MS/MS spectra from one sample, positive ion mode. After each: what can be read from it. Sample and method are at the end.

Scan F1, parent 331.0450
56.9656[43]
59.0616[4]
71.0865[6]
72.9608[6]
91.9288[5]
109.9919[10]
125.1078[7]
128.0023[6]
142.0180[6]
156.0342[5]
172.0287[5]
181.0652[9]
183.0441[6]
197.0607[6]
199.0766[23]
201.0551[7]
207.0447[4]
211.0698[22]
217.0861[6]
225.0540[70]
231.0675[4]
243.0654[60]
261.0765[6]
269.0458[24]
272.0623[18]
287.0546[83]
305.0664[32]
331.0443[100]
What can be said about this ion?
Neutral losses: CO2 to 287.0546. By mass alone: 125.1078 C7H13N2+, 71.0865 C5H11+, 59.0616 C2H7N2+. Eluted at 3.2 min.

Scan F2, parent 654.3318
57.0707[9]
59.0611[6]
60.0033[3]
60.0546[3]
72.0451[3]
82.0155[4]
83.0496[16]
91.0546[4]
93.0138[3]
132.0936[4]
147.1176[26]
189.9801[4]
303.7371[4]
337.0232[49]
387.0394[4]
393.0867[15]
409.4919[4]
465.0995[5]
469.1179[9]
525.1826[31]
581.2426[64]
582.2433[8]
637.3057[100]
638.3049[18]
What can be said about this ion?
Best ion formula, uncertain: C33H54NO8P2+. Estimated probability 0.79. Eluted at 3.2 min.
Fragment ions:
- m/z 57.0707 C4H9+
- m/z 83.0496 C5H7O+
- m/z 147.1176 C11H15+
- m/z 387.0394 C15H17O8P2+
- m/z 393.0867 C15H23O8P2+
- m/z 469.1179 C21H27O8P2+
- m/z 525.1826 C25H35O8P2+
- m/z 581.2426 C29H43O8P2+ loss of C4H11N
- m/z 637.3057 C33H51O8P2+ loss of NH3
- m/z 638.3049 C32H50NO8P2+ loss of CH4
Candidates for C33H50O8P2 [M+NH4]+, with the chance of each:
- 0.51 CC(C)(C)c1ccc(OP2(=O)OCC3(CO2)COP(=O)(Oc2ccc(C(C)(C)C)cc2C(C)(C)C)OC3)c(C(C)(C)C)c1
- 0.49 none of these

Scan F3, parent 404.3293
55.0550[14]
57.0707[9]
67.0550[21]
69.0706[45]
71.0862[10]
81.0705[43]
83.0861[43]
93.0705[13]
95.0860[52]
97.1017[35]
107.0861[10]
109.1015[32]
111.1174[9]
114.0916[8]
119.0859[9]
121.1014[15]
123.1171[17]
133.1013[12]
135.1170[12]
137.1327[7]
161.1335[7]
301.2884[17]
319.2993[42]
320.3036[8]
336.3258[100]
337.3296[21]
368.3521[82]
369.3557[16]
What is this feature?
Best ion formula, uncertain: C23H47ClNO2+. Estimated probability 0.52. Eluted at 3.2 min.
Fragment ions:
- m/z 55.0550 C4H7+
- m/z 57.0707 C4H9+
- m/z 67.0550 C5H7+
- m/z 69.0706 C5H9+
- m/z 71.0862 C5H11+
- m/z 81.0705 C6H9+
- m/z 83.0861 C6H11+
- m/z 93.0705 C7H9+
- m/z 95.0860 C7H11+
- m/z 97.1017 C7H13+
- m/z 107.0861 C8H11+
- m/z 109.1015 C8H13+
- m/z 111.1174 C8H15+
- m/z 114.0916 C6H12NO+
- m/z 119.0859 C9H11+
- m/z 121.1014 C9H13+
- m/z 123.1171 C9H15+
- m/z 133.1013 C10H13+
- m/z 135.1170 C10H15+
- m/z 137.1327 C10H17+
- m/z 161.1335 C12H17+
- m/z 336.3258 C22H42NO+ loss of CH5ClO
- m/z 368.3521 C23H46NO2+ loss of HCl

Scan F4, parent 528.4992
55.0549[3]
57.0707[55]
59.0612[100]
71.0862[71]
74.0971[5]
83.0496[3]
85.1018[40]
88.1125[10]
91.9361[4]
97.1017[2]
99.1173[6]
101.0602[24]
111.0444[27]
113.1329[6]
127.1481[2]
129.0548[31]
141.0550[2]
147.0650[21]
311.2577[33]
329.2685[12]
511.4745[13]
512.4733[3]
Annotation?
Likely formula C32H62O4 ([M+NH4]+, ion C32H66NO4+). Class: Fatty Acyls. Estimated probability 0.90. Eluted at 3.3 min.
Fragment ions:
- m/z 57.0707 C4H9+
- m/z 71.0862 C5H11+
- m/z 85.1018 C6H13+
- m/z 99.1173 C7H15+
- m/z 101.0602 C5H9O2+
- m/z 111.0444 C6H7O2+
- m/z 113.1329 C8H17+
- m/z 129.0548 C6H9O3+
- m/z 147.0650 C6H11O4+
- m/z 329.2685 C19H37O4+
- m/z 511.4745 C32H63O4+ loss of NH3
Candidates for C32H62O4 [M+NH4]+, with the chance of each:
- 0.16 bis(11-methyldodecyl) hexanedioate, CC(C)CCCCCCCCCCOC(=O)CCCCC(=O)OCCCCCCCCCCC(C)C
- 0.12 ditridecyl hexanedioate, CCCCCCCCCCCCCOC(=O)CCCCC(=O)OCCCCCCCCCCCCC
- 0.72 none of these

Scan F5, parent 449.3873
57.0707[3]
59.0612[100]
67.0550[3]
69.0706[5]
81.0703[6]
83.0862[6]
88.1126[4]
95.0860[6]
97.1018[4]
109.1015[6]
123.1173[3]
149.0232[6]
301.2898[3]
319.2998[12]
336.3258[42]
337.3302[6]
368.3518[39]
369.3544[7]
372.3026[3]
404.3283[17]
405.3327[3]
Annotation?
By mass alone: 109.1015 C8H13+, 95.0860 C7H11+, 83.0862 C6H11+, 81.0703 C6H9+, 59.0612 C2H7N2+. Eluted at 3.2 min.

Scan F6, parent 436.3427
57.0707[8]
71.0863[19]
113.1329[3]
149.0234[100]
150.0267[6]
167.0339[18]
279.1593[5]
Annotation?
Likely formula C26H42O4 ([M+NH4]+, ion C26H46NO4+). Class: Benzene and substituted derivatives. Estimated probability 0.93. Eluted at 3.4 min.
Fragment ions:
- m/z 57.0707 C4H9+
- m/z 71.0863 C5H11+
- m/z 149.0234 C8H5O3+
- m/z 167.0339 C8H7O4+
- m/z 279.1593 C16H23O4+
Candidates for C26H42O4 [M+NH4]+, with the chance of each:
- 0.11 Dinonyl phthalate, CCCCCCCCCOC(=O)c1ccccc1C(=O)OCCCCCCCCC
- 0.05 Octyl decyl phthalate, CCCCCCCCCCOC(=O)c1ccccc1C(=O)OCCCCCCCC
- 0.04 1-O-heptyl 2-O-undecyl benzene-1,2-dicarboxylate, CCCCCCCCCCCOC(=O)c1ccccc1C(=O)OCCCCCCC
- 0.03 bis(2-ethylheptyl) benzene-1,2-dicarboxylate, CCCCCC(CC)COC(=O)c1ccccc1C(=O)OCC(CC)CCCCC
- 0.77 none of these

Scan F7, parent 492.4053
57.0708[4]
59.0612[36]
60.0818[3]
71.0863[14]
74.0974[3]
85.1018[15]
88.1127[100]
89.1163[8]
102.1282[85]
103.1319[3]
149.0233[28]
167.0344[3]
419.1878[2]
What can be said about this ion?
Best ion formula, uncertain: C30H54NO4+. Estimated probability 0.60. Eluted at 3.1 min.
Fragment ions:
- m/z 71.0863 C5H11+
- m/z 85.1018 C6H13+
- m/z 149.0233 C8H5O3+

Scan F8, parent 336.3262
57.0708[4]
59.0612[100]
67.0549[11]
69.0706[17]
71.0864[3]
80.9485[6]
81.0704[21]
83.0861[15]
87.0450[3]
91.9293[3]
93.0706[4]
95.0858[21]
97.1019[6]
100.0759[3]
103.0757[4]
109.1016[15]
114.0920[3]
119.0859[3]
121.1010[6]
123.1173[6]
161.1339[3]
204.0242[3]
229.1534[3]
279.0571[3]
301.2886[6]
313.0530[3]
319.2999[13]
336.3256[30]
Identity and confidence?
Composition C22H42NO+; not identified further. This scan alone may not settle the call. Estimated probability 0.97. Eluted at 3.3 min.
Fragment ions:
- m/z 57.0708 C4H9+
- m/z 67.0549 C5H7+
- m/z 69.0706 C5H9+
- m/z 81.0704 C6H9+
- m/z 83.0861 C6H11+
- m/z 95.0858 C7H11+
- m/z 97.1019 C7H13+
- m/z 109.1016 C8H13+
- m/z 121.1010 C9H13+
- m/z 123.1173 C9H15+
- m/z 301.2886 C22H37+ loss of H2O + NH3
- m/z 319.2999 C22H39O+ loss of NH3
- m/z 336.3256 precursor

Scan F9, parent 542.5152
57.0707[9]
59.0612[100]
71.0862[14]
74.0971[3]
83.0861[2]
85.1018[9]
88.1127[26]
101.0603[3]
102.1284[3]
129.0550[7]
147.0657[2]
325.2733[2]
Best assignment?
Best ion formula, uncertain: C33H68NO4+. The call may need more than this one scan. Much of the strong signal is not assigned to this ion. Eluted at 3.4 min.

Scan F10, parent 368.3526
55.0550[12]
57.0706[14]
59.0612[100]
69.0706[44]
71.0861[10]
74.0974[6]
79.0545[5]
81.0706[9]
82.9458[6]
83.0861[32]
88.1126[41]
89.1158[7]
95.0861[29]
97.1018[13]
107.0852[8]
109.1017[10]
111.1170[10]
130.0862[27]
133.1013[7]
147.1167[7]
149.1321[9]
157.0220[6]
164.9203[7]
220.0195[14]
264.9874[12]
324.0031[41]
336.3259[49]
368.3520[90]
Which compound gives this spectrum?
Likely formula C23H45NO2 ([M+H]+, ion C23H46NO2+). This scan alone may not settle the call. Estimated probability 0.86. Eluted at 3.3 min.
Fragment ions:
- m/z 55.0550 C4H7+
- m/z 57.0706 C4H9+
- m/z 69.0706 C5H9+
- m/z 71.0861 C5H11+
- m/z 74.0974 C4H12N+
- m/z 79.0545 C6H7+
- m/z 81.0706 C6H9+
- m/z 83.0861 C6H11+
- m/z 88.1126 C5H14N+
- m/z 95.0861 C7H11+
- m/z 97.1018 C7H13+
- m/z 107.0852 C8H11+
- m/z 109.1017 C8H13+
- m/z 111.1170 C8H15+
- m/z 130.0862 C6H12NO2+
- m/z 133.1013 C10H13+
- m/z 147.1167 C11H15+
- m/z 149.1321 C11H17+
- m/z 336.3259 C22H42NO+ loss of CH4O
- m/z 368.3520 precursor

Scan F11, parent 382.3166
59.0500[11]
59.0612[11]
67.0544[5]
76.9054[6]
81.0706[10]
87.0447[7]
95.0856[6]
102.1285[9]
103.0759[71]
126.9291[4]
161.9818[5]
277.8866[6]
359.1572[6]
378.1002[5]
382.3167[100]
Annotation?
By mass alone: 102.1285 C6H16N+, 95.0856 C7H11+, 87.0447 C4H7O2+, 81.0706 C6H9+, 67.0544 C5H7+, 59.0612 C2H7N2+, 59.0500 C3H7O+. Ranked ion formulas (unconfirmed): C20H40N5O2+ (67% of fragment height). Eluted at 3.1 min.

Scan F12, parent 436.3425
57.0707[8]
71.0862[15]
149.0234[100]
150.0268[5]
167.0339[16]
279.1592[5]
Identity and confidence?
Likely formula C26H42O4 ([M+NH4]+, ion C26H46NO4+). Class: Benzene and substituted derivatives. Estimated probability 0.93. Eluted at 3.3 min.
Fragment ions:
- m/z 57.0707 C4H9+
- m/z 71.0862 C5H11+
- m/z 149.0234 C8H5O3+
- m/z 167.0339 C8H7O4+
- m/z 279.1592 C16H23O4+
Candidates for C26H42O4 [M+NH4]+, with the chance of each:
- 0.11 Dinonyl phthalate, CCCCCCCCCOC(=O)c1ccccc1C(=O)OCCCCCCCCC
- 0.05 Octyl decyl phthalate, CCCCCCCCCCOC(=O)c1ccccc1C(=O)OCCCCCCCC
- 0.04 1-O-heptyl 2-O-undecyl benzene-1,2-dicarboxylate, CCCCCCCCCCCOC(=O)c1ccccc1C(=O)OCCCCCCC
- 0.03 bis(2-ethylheptyl) benzene-1,2-dicarboxylate, CCCCCC(CC)COC(=O)c1ccccc1C(=O)OCC(CC)CCCCC
- 0.77 none of these

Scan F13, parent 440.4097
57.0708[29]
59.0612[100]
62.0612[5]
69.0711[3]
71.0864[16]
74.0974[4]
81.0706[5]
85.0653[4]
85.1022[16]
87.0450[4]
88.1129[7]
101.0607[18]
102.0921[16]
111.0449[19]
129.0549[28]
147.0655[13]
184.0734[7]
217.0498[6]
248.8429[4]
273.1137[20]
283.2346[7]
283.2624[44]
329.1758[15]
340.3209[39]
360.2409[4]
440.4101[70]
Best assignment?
Likely formula C27H53NO3 ([M+H]+, ion C27H54NO3+). This scan alone may not settle the call. Estimated probability 0.82. Eluted at 3.1 min.
Fragment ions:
- m/z 57.0708 C4H9+
- m/z 62.0612 C2H8NO+
- m/z 71.0864 C5H11+
- m/z 74.0974 C4H12N+
- m/z 81.0706 C6H9+
- m/z 85.0653 C5H9O+
- m/z 85.1022 C6H13+
- m/z 87.0450 C4H7O2+
- m/z 88.1129 C5H14N+
- m/z 101.0607 C5H9O2+
- m/z 102.0921 C5H12NO+
- m/z 111.0449 C6H7O2+
- m/z 129.0549 C6H9O3+
- m/z 283.2624 C18H35O2+
- m/z 340.3209 C21H42NO2+
- m/z 440.4101 precursor
Candidates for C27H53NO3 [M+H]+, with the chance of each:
- 0.16 CCCCCCCCCCCCCCCC(=O)OCCN1C(C)(C)CC(O)CC1(C)C (in silico)
- 0.84 none of these

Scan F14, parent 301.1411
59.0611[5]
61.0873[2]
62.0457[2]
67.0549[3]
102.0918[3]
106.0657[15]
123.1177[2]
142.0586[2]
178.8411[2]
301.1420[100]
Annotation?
By mass alone: 123.1177 C9H15+, 106.0657 C7H8N+, 67.0549 C5H7+, 59.0611 C2H7N2+. Ranked ion formulas (unconfirmed): C14H17N6O2+ (66% of fragment height). Eluted at 3.2 min.

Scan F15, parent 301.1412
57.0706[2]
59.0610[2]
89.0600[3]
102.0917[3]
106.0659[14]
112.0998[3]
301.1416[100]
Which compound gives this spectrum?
By mass alone: 106.0659 C7H8N+, 89.0600 C4H9O2+, 59.0610 C2H7N2+, 57.0706 C4H9+. Possible markers: 89.0600 (polyethylene glycol unit). Eluted at 3.5 min.

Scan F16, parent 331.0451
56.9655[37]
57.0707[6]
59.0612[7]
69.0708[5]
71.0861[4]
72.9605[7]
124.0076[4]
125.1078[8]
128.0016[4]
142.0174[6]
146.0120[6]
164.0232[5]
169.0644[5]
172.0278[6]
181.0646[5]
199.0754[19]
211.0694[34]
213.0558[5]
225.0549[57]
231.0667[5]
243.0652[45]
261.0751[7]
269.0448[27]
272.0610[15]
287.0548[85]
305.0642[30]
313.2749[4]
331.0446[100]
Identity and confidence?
Neutral losses: CO2 to 287.0548. By mass alone: 125.1078 C7H13N2+, 69.0708 C5H9+, 59.0612 C2H7N2+, 57.0707 C4H9+. Eluted at 3.4 min.

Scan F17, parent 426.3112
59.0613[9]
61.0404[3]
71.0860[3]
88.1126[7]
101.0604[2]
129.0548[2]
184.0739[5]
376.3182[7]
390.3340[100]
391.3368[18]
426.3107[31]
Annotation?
Neutral losses: HCl to 390.3340. By mass alone: 88.1126 C5H14N+, 59.0613 C2H7N2+. Eluted at 3.3 min.

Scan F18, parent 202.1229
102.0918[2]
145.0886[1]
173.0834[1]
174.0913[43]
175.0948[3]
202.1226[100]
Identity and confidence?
[M+H]+ of C13H15NO; best candidate, uncertain: 6-ethoxy-2,4-dimethylquinoline, CCOc1ccc2nc(C)cc(C)c2c1. Estimated probability 0.66. Eluted at 3.4 min.
Fragment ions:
- m/z 174.0913 C11H12NO+ loss of C2H4
- m/z 202.1226 precursor
Candidates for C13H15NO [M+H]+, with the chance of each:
- 0.66 6-ethoxy-2,4-dimethylquinoline, CCOc1ccc2nc(C)cc(C)c2c1
- 0.34 none of these

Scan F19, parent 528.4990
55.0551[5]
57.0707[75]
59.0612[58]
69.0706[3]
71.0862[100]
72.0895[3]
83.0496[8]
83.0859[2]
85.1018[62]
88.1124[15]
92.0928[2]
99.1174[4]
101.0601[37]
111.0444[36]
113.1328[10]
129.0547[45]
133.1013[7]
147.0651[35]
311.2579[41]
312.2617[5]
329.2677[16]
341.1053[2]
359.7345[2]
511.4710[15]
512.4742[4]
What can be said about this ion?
Likely formula C32H62O4 ([M+NH4]+, ion C32H66NO4+). Class: Fatty Acyls. Estimated probability 0.90. Eluted at 3.1 min.
Fragment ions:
- m/z 55.0551 C4H7+
- m/z 57.0707 C4H9+
- m/z 71.0862 C5H11+
- m/z 83.0496 C5H7O+
- m/z 85.1018 C6H13+
- m/z 99.1174 C7H15+
- m/z 101.0601 C5H9O2+
- m/z 111.0444 C6H7O2+
- m/z 113.1328 C8H17+
- m/z 129.0547 C6H9O3+
- m/z 133.1013 C10H13+
- m/z 147.0651 C6H11O4+
- m/z 329.2677 C19H37O4+
- m/z 511.4710 C32H63O4+ loss of NH3
Candidates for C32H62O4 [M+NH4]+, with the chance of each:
- 0.16 bis(11-methyldodecyl) hexanedioate, CC(C)CCCCCCCCCCOC(=O)CCCCC(=O)OCCCCCCCCCCC(C)C
- 0.12 ditridecyl hexanedioate, CCCCCCCCCCCCCOC(=O)CCCCC(=O)OCCCCCCCCCCCCC
- 0.72 none of these

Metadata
Species: Homo sapiens
This injection: material: plasma; extract: chloroform/methanol (2:1)
Data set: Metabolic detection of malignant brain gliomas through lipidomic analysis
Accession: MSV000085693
